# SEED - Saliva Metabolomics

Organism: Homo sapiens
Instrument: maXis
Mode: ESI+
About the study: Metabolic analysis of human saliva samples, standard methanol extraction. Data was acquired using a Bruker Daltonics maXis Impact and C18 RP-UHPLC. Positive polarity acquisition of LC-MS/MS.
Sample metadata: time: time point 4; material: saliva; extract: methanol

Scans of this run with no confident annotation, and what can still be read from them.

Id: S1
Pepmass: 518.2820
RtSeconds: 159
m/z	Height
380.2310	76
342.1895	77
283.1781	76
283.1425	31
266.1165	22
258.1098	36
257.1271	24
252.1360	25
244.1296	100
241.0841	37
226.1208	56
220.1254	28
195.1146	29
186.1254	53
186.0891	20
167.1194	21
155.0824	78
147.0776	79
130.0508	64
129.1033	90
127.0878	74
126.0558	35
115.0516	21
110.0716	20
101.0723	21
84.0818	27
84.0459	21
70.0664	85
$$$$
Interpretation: Low-mass fragments fit 167.1194 C9H15N2O+, 130.0508 C5H8NO3+, 129.1033 C6H13N2O+, 127.0878 C6H11N2O+, 101.0723 C4H9N2O+, 84.0818 C5H10N+, 84.0459 C4H6NO+, 70.0664 C4H8N+. Often a marker: 84.0818 (lysine or pipecolate immonium), 84.0459 (glutamate or glutamine fragment), 70.0664 (proline immonium); isomers are possible.

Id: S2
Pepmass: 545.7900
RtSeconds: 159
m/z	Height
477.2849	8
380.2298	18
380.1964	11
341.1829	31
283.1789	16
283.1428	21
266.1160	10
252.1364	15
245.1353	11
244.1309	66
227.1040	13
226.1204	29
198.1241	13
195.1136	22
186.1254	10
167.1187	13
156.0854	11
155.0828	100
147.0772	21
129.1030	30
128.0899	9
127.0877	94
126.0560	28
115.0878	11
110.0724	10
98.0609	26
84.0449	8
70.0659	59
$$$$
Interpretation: Low-mass fragments fit 127.0877 C6H11N2O+, 126.0560 C6H8NO2+, 115.0878 C5H11N2O+, 84.0449 C4H6NO+, 70.0659 C4H8N+. Often a marker: 70.0659 (proline immonium); isomers are possible.

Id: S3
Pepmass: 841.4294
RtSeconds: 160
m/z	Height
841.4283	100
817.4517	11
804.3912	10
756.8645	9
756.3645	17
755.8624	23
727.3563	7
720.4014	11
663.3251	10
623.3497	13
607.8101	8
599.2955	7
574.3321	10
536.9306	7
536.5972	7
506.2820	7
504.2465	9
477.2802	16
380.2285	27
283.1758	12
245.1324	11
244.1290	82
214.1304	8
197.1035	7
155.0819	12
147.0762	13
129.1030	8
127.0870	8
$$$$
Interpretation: Low-mass fragments fit 147.0762 C5H11N2O3+.

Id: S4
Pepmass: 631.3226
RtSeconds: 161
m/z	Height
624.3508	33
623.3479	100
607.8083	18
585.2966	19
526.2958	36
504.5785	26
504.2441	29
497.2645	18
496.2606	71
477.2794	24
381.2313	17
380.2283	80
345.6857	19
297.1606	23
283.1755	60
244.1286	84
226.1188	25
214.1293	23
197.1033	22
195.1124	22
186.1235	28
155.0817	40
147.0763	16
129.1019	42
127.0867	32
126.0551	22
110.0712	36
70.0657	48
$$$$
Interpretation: Low-mass fragments fit 147.0763 C5H11N2O3+, 110.0712 C5H8N3+, 70.0657 C4H8N+. Often a marker: 110.0712 (histidine immonium), 70.0657 (proline immonium); isomers are possible.

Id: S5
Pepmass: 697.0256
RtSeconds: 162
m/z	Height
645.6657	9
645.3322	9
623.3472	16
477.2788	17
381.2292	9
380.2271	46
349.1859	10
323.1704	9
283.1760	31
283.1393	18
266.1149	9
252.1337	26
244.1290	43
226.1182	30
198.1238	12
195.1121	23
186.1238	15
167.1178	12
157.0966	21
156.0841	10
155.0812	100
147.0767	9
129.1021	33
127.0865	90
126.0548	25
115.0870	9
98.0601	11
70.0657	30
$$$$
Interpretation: Low-mass fragments fit 147.0767 C5H11N2O3+, 115.0870 C5H11N2O+, 70.0657 C4H8N+. Often a marker: 70.0657 (proline immonium); isomers are possible.

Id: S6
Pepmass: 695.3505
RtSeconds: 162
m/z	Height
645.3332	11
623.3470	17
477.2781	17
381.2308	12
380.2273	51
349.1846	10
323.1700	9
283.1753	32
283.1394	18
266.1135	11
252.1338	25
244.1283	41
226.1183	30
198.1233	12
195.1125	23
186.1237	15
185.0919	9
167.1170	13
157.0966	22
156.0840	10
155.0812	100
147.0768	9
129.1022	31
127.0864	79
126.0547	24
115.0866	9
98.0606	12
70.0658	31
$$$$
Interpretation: Low-mass fragments fit 147.0768 C5H11N2O3+, 115.0866 C5H11N2O+, 70.0658 C4H8N+. Often a marker: 70.0658 (proline immonium); isomers are possible.

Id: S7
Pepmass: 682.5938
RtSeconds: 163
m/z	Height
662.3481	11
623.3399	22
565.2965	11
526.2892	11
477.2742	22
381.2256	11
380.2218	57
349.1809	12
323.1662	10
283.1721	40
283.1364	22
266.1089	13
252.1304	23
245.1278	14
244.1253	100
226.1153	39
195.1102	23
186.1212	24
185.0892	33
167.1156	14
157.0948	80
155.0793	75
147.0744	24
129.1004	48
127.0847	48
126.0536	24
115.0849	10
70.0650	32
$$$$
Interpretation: Low-mass fragments fit 70.0650 C4H8N+. Often a marker: 70.0650 (proline immonium); isomers are possible.

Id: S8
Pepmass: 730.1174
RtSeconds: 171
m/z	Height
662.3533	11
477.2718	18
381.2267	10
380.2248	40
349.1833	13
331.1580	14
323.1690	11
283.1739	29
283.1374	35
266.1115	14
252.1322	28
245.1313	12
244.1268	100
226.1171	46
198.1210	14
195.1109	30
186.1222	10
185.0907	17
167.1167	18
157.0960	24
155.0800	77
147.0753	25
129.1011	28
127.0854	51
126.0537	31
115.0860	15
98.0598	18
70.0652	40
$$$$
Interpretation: Low-mass fragments fit 115.0860 C5H11N2O+, 70.0652 C4H8N+. Often a marker: 70.0652 (proline immonium); isomers are possible.

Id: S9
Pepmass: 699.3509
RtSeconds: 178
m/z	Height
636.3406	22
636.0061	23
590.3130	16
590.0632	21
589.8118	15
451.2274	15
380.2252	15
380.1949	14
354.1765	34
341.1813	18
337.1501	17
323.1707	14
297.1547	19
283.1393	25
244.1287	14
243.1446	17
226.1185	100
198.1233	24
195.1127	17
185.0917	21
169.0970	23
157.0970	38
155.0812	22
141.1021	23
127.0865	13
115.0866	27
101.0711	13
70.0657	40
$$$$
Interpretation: Low-mass fragments fit 115.0866 C5H11N2O+, 101.0711 C4H9N2O+, 70.0657 C4H8N+. Often a marker: 70.0657 (proline immonium); isomers are possible.

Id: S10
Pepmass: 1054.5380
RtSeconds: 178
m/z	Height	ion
1054.5388	57	C53H72N11O12+ (precursor)
885.4632	22
885.1235	32
884.7927	27
786.7472	16
786.4163	25
786.0860	16
687.2988	24
525.2404	22
451.2643	18
380.2288	29
354.1769	64
337.1503	17
297.1561	34
283.1379	43
252.1338	23
244.1282	34
243.1455	18	C10H19N4O3+
226.1181	100
198.1237	26	C9H16N3O2+
195.1127	18	C10H15N2O2+
185.0917	16
157.0969	18
155.0811	56
127.0869	36	C6H11N2O+
126.0547	17	C6H8NO2+
115.0865	21	C5H11N2O+
70.0651	18	C4H8N+
$$$$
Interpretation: Ion formula probably C53H72N11O12+. (p = 0.56)

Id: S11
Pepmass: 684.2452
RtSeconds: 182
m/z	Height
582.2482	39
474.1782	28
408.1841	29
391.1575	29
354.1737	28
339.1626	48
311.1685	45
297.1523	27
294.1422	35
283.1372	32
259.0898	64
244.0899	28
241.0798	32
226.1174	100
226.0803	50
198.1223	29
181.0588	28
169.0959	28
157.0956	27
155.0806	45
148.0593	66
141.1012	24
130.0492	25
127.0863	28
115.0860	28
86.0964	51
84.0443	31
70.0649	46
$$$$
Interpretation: Low-mass fragments fit 115.0860 C5H11N2O+, 86.0964 C5H12N+, 84.0443 C4H6NO+, 70.0649 C4H8N+. Often a marker: 86.0964 (leucine or isoleucine immonium), 84.0443 (glutamate or glutamine fragment), 70.0649 (proline immonium); isomers are possible.

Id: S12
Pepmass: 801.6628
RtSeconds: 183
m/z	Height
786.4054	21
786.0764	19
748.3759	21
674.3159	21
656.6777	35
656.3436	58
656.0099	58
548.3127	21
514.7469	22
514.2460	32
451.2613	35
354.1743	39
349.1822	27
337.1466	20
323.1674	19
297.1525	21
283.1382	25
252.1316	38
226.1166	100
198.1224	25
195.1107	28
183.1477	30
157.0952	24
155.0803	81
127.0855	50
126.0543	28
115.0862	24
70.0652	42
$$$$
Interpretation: Low-mass fragments fit 115.0862 C5H11N2O+, 70.0652 C4H8N+. Often a marker: 70.0652 (proline immonium); isomers are possible.

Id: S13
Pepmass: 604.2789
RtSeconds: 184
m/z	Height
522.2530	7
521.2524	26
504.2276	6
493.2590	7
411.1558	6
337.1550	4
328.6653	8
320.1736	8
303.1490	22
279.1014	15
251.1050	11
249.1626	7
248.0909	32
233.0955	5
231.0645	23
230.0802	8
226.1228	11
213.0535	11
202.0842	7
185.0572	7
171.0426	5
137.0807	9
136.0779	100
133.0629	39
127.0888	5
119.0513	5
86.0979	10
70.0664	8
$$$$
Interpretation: Low-mass fragments fit 86.0979 C5H12N+, 70.0664 C4H8N+.

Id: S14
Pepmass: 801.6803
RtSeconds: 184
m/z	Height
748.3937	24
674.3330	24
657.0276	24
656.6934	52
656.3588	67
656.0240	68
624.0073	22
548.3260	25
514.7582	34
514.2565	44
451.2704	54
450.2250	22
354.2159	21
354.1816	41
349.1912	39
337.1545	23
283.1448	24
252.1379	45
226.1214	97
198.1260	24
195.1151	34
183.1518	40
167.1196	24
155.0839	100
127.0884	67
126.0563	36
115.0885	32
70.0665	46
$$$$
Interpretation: Low-mass fragments fit 167.1196 C9H15N2O+, 126.0563 C6H8NO2+, 70.0665 C4H8N+. Often a marker: 70.0665 (proline immonium); isomers are possible.

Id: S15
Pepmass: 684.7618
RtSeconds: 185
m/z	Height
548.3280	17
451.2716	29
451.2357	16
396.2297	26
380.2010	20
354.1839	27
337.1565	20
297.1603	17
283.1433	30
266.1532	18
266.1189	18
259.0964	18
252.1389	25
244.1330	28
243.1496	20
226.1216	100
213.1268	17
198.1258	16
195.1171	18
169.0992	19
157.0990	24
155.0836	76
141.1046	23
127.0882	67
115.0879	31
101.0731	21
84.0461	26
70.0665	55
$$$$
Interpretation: Low-mass fragments fit 127.0882 C6H11N2O+, 115.0879 C5H11N2O+, 70.0665 C4H8N+. Often a marker: 70.0665 (proline immonium); isomers are possible.

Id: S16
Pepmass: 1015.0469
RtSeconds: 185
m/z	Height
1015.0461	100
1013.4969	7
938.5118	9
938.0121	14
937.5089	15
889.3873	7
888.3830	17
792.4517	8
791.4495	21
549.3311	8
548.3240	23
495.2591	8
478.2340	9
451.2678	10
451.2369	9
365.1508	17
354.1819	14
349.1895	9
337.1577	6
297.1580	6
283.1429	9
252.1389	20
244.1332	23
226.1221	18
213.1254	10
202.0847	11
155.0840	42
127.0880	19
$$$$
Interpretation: Low-mass fragments fit 127.0880 C6H11N2O+.

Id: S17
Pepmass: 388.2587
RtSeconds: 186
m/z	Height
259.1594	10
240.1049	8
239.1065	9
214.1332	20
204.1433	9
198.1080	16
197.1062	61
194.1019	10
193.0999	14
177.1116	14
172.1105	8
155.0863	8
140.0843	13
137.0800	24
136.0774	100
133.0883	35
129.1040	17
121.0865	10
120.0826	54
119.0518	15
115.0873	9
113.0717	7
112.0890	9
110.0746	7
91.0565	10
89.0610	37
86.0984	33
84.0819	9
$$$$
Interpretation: Low-mass fragments fit 155.0863 C12H11+, 136.0774 C8H10NO+, 115.0873 C5H11N2O+, 113.0717 C5H9N2O+, 89.0610 C4H9O2+, 84.0819 C5H10N+. Often a marker: 136.0774 (tyrosine immonium), 89.0610 (polyethylene glycol unit); isomers are possible.

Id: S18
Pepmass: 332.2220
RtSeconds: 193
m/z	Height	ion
245.1871	3
174.1348	5
173.1305	100	C8H17N2O2+
132.1035	3
129.1085	2
128.1091	10
110.0723	3
87.1013	2
87.0567	4	C3H7N2O+
86.0980	38
$$$$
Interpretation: [M+H]+ of C15H29N3O5; a weak lead is Ser-Ile-Leu, CCC(C)C(NC(=O)C(N)CO)C(=O)NC(CC(C)C)C(=O)O or something close to it. Class: Carboxylic acids and derivatives. (p = 0.51).
Candidates for C15H29N3O5 [M+H]+, with the chance of each: Ser-Ile-Ile, CCC(C)C(NC(=O)C(NC(=O)C(N)CO)C(C)CC)C(=O)O, p=0.16 | Ser-Ile-Leu, CCC(C)C(NC(=O)C(N)CO)C(=O)NC(CC(C)C)C(=O)O, p=0.10 | Ser-Leu-Leu, CC(C)CC(NC(=O)C(CC(C)C)NC(=O)C(N)CO)C(=O)O, p=0.04 | Ser-Leu-Ile, CCC(C)C(NC(=O)C(CC(C)C)NC(=O)C(N)CO)C(=O)O, p=0.04 | none of these, p=0.66

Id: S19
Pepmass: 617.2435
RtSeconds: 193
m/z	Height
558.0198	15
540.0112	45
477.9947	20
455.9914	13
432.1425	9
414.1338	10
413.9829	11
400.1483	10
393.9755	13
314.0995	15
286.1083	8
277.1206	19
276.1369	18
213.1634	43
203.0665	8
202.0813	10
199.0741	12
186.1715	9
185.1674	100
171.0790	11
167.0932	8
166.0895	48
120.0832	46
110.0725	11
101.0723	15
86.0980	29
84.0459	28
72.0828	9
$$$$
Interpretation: Low-mass fragments fit 101.0723 C4H9N2O+, 84.0459 C4H6NO+. Often a marker: 84.0459 (glutamate or glutamine fragment); isomers are possible.
